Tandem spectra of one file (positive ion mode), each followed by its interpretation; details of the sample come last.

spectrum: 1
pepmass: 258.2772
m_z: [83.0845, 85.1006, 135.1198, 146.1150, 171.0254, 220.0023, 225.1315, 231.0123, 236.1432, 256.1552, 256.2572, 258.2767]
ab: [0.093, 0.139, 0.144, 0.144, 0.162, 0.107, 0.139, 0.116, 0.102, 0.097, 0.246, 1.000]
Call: Tentative composition C16H36NO+. This scan alone may not settle the call. RT 556 s.

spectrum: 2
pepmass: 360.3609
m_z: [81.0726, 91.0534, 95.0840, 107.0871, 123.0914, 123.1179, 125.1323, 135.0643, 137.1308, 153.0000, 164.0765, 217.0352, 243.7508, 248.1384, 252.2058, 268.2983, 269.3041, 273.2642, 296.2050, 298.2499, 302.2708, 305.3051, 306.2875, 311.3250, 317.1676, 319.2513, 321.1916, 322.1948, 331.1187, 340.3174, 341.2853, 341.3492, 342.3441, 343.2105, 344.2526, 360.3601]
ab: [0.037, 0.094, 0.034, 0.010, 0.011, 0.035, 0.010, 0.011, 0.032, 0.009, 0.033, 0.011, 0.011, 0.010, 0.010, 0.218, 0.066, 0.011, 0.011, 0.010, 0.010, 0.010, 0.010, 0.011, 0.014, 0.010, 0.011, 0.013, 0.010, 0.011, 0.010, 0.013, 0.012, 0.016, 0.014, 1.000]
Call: Tentatively Cetalkonium, CCCCCCCCCCCCCCCC[N+](C)(C)Cc1ccccc1 or a related isomer (C25H46N, [M]+). Class: Benzene and substituted derivatives. RT 553 s.
Structure candidates for C25H46N [M]+, most likely first: Cetalkonium, CCCCCCCCCCCCCCCC[N+](C)(C)Cc1ccccc1, p=0.61; something else, p=0.39
Assigned peaks: 91.0534: C7H7+; 95.0840: C7H11+; 125.1323: C9H17+; 137.1308: C10H17+; 268.2983: C18H38N+ loss of C7H8; 360.3601: precursor

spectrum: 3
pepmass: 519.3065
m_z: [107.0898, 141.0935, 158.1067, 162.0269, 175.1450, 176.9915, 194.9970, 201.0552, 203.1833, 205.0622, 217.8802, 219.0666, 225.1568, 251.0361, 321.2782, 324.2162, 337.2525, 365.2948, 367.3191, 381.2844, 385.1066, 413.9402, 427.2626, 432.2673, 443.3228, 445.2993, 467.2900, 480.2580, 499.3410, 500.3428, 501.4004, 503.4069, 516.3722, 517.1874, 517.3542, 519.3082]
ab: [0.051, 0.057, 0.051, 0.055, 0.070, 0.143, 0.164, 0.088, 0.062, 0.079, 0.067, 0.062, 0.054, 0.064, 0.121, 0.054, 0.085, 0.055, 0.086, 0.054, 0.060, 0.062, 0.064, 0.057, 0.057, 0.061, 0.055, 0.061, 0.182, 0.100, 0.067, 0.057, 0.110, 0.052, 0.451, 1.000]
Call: Tentative composition C24H49NaO8P+. Another ion of the same compound would help confirm this. RT 553 s.

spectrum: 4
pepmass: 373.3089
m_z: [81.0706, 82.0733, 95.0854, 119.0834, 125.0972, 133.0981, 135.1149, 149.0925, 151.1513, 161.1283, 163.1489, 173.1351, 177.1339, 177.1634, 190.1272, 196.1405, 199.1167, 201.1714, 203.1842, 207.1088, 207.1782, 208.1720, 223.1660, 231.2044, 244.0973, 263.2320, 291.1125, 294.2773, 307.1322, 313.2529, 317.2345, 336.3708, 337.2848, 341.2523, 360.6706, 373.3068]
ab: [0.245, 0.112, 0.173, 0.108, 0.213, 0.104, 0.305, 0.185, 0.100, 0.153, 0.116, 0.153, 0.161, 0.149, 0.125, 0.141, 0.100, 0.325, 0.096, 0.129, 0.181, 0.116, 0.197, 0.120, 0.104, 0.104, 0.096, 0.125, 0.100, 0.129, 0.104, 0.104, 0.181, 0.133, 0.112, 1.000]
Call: Tentative composition C25H41O2+. This scan alone may not settle the call. Some main peaks are unassigned, so the spectrum may be mixed. RT 554 s.

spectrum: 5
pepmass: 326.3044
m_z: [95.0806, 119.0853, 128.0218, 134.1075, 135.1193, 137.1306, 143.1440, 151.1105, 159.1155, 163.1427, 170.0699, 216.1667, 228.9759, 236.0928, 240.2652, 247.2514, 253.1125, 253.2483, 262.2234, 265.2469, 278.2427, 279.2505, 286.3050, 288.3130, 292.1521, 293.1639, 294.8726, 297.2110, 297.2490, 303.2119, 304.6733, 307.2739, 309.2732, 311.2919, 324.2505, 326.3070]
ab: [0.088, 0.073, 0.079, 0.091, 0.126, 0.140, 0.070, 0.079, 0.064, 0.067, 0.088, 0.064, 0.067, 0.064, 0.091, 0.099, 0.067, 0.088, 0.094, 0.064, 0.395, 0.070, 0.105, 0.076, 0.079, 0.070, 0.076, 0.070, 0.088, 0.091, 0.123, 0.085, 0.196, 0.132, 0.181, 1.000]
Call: The ion is C20H40NO2+. RT 557 s.

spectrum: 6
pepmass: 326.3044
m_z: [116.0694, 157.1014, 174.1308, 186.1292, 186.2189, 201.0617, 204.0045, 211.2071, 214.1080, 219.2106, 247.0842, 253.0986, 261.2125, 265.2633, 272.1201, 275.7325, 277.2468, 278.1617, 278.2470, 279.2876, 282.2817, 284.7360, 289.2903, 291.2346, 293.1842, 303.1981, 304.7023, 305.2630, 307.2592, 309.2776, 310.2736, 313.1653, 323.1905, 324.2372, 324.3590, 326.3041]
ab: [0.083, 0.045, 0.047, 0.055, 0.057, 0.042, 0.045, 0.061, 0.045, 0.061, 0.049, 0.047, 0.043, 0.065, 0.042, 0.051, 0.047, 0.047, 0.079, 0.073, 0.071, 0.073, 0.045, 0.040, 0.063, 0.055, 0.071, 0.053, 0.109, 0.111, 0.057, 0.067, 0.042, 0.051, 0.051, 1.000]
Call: The ion is C20H40NO2+. RT 556 s.

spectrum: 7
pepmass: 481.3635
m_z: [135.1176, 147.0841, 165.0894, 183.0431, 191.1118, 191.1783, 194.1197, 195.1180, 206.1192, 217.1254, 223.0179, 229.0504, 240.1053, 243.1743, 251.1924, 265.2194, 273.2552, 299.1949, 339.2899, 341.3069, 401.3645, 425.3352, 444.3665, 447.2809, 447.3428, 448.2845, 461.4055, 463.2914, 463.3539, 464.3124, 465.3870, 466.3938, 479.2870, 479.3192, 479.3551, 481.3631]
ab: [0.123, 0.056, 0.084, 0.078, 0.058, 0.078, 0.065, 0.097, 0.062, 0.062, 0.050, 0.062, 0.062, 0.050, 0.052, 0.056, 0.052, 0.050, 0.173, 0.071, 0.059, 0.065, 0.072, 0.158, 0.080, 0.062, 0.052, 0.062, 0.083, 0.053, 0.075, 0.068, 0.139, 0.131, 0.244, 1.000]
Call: Mass differences fit H2O to 463.3539. Low-mass fragments fit 135.1176 C10H15+. RT 553 s.

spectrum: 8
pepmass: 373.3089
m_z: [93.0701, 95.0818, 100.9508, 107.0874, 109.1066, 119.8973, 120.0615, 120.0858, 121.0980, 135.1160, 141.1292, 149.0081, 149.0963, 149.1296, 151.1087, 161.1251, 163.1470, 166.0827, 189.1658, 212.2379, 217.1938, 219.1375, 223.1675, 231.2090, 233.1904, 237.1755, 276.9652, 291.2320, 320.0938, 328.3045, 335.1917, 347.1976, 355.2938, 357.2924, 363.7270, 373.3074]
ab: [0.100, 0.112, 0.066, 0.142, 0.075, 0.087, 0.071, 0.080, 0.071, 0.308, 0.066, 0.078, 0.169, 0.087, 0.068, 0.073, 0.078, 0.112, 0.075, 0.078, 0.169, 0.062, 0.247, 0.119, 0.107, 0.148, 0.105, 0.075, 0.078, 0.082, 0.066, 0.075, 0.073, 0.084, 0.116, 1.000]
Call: The ion is C25H41O2+. RT 555 s.

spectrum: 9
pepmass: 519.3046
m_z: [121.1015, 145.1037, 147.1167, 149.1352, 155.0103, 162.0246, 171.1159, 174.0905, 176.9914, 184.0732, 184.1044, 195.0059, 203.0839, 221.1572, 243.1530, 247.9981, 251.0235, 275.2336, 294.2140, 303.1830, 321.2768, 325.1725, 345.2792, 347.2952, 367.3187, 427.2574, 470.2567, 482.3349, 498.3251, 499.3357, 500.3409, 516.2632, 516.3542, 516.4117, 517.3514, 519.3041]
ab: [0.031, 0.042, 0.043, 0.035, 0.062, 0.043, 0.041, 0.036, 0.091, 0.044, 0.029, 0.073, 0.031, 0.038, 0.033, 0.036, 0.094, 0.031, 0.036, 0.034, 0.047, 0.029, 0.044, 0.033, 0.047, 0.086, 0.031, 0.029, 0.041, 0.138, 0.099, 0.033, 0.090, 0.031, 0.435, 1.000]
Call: The ion is C24H49NaO8P+. Another ion of the same compound would help confirm this. RT 551 s.

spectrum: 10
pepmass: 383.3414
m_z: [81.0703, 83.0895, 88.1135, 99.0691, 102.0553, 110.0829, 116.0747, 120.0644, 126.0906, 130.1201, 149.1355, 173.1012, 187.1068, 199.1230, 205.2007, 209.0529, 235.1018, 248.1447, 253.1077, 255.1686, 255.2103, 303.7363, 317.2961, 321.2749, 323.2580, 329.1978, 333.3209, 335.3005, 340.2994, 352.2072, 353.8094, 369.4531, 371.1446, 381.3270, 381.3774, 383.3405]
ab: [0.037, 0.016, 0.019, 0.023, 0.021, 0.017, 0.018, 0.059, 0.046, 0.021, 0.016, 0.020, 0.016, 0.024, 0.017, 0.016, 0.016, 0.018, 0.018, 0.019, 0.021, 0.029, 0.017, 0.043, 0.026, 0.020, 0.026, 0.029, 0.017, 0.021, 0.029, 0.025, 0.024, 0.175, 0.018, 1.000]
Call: Low-mass fragments fit 173.1012 C6H13N4O2+, 120.0644 C4H10NO3+, 102.0553 C4H8NO2+, 81.0703 C6H9+. RT 553 s.

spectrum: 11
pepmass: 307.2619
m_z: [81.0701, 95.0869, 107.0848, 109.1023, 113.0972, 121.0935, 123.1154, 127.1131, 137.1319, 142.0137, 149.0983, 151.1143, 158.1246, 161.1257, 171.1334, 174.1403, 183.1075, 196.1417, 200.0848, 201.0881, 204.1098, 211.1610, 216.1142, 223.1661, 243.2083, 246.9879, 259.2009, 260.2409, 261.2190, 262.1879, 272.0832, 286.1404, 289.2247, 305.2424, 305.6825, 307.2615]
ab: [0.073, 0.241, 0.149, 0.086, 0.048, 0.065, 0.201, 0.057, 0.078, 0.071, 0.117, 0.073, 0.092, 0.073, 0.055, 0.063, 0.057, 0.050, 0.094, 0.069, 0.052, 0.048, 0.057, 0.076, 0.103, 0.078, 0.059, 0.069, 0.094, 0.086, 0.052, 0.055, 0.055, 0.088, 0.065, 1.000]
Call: The ion is C20H35O2+. RT 561 s.

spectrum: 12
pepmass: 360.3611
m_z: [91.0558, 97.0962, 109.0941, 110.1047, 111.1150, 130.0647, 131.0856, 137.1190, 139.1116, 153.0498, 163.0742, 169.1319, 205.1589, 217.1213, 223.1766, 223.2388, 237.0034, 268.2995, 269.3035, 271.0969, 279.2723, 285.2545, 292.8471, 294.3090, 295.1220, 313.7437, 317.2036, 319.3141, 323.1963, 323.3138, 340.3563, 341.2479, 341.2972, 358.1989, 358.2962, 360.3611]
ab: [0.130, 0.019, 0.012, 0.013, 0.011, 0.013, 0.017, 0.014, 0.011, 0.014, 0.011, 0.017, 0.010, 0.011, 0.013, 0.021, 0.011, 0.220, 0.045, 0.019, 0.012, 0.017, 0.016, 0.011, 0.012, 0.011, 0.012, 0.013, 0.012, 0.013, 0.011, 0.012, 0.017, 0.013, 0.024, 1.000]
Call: Tentatively Cetalkonium, CCCCCCCCCCCCCCCC[N+](C)(C)Cc1ccccc1 or a related isomer (C25H46N, [M]+). Class: Benzene and substituted derivatives. RT 552 s.
Structure candidates, most likely first: Cetalkonium, CCCCCCCCCCCCCCCC[N+](C)(C)Cc1ccccc1 as [M]+, p=0.61; N-benzyloctadecan-1-amine, CCCCCCCCCCCCCCCCCCNCc1ccccc1 as [M+H]+, p=0.05; something else, p=0.34
Assigned peaks: 111.1150: C8H15+; 131.0856: C10H11+; 268.2995: C18H38N+ loss of C7H8; 360.3611: precursor

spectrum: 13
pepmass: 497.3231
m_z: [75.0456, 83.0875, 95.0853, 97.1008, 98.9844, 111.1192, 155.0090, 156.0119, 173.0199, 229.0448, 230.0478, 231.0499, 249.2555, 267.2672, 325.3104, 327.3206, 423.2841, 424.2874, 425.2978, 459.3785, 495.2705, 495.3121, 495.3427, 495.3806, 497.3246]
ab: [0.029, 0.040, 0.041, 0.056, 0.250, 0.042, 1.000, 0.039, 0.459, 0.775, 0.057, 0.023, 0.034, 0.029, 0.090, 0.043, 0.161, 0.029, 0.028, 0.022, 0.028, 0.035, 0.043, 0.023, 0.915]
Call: Probably LPG O-18:1, C24H49O8P, as [M+H]+. RT 552 s.
Assigned peaks: 95.0853: C7H11+; 97.1008: C7H13+; 98.9844: H4O4P+; 155.0090: C3H8O5P+; 173.0199: C3H10O6P+; 229.0448: C6H14O7P+; 325.3104: C21H41O2+; 423.2841: C21H44O6P+ loss of C3H6O2; 497.3246: precursor

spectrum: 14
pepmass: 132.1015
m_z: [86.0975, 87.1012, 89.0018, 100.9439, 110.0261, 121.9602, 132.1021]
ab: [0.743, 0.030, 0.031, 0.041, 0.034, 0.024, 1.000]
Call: The ion is C6H14NO2+. This scan alone may not settle the call. RT 556 s.

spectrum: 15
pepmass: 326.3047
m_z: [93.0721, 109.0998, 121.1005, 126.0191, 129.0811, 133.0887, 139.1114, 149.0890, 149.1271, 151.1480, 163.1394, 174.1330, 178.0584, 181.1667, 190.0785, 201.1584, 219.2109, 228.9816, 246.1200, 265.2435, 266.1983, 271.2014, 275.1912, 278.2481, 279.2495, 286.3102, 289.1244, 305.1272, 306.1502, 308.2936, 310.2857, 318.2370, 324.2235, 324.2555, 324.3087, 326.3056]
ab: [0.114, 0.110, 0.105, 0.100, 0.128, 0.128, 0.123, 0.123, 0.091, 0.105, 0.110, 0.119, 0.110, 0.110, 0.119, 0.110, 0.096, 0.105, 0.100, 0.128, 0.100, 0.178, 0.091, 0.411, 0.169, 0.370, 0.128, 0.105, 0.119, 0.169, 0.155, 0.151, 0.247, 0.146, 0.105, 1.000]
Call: The ion is C20H40NO2+. RT 558 s.

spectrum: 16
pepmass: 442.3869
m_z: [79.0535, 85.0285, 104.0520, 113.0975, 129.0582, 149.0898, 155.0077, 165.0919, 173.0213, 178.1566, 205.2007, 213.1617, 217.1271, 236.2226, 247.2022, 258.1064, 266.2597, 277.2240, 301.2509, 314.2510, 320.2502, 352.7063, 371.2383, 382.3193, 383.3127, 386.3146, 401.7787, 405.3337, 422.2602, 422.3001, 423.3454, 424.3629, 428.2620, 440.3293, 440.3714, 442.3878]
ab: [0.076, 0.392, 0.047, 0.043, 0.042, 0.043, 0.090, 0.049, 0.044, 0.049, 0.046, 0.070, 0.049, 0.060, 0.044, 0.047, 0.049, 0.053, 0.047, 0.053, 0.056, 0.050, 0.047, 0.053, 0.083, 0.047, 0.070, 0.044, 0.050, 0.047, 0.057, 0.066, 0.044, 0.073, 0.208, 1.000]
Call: Tentative composition C26H52NO4+. RT 552 s.

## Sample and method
Source: Mus musculus
Mass spectrometer: maXis
This injection: extract: ethanol-water (9:1); health: FVB, NASH driven HCC; time: 5 months; antibiotics: none; material: feces; strain: FVB; treatment: high-fat diet; method: reverse phase C18, ESI positive, maXis Impact HD
Study: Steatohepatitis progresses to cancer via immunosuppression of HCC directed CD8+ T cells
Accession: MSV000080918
